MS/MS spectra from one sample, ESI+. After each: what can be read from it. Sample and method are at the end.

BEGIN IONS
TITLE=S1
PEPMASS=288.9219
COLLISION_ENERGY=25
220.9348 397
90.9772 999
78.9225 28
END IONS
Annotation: Reads as inorganic or metal-containing ion. A better scan would help confirm this. tR 1412 s.

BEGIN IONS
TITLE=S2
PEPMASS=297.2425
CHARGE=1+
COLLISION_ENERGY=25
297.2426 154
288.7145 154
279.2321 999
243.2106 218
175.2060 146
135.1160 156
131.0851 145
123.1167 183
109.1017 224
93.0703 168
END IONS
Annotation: C18H33O3+; most likely C18H32O3 as [M+H]+. No structure assigned. tR 1413 s.

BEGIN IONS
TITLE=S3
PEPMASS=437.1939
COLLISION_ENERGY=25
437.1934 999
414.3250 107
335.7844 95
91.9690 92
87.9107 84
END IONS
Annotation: Best ion formula, uncertain: C24H30NaO6+. Another ion of the same compound would help confirm this. tR 1413 s.

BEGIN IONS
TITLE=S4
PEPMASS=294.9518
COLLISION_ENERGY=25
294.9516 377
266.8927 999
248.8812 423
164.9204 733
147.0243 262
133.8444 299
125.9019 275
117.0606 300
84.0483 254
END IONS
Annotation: Reads as inorganic or metal-containing ion. A better scan would help confirm this. The spectrum may be mixed. tR 1414 s.

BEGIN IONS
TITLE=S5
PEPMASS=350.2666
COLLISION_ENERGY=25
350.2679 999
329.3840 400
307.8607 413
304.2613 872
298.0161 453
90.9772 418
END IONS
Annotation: Best ion formula, uncertain: C19H37NNaO3+. tR 1414 s.

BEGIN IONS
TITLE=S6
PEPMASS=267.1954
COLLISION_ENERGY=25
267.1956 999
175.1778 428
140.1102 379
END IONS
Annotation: The ion is C16H27O3+. A better scan would help confirm this. tR 1415 s.

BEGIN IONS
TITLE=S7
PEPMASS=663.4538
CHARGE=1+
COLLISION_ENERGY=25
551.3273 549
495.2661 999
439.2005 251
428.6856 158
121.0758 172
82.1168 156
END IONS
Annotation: The ion is C42H64O4P+. A better scan would help confirm this. tR 1415 s.

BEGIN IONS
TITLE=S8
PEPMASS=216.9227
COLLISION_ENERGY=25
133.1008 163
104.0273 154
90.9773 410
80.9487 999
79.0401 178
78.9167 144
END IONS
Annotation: Probably not a sample metabolite as such: salt cluster ion, C2H2O4ClNa4+. The spectrum may be mixed. tR 1415 s.

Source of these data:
Organism: Homo sapiens
Instrument: Thermo Q Exactive Orbitrap
Run details: a blank or control run
Genotype: control shRNA (shNC)
Strain: RCC4
Medium: DMEM with 10% fetal bovine serum
Method: positive ion mode
Material: renal cancer cells
Extract: methanol-chloroform lipid extraction
Project: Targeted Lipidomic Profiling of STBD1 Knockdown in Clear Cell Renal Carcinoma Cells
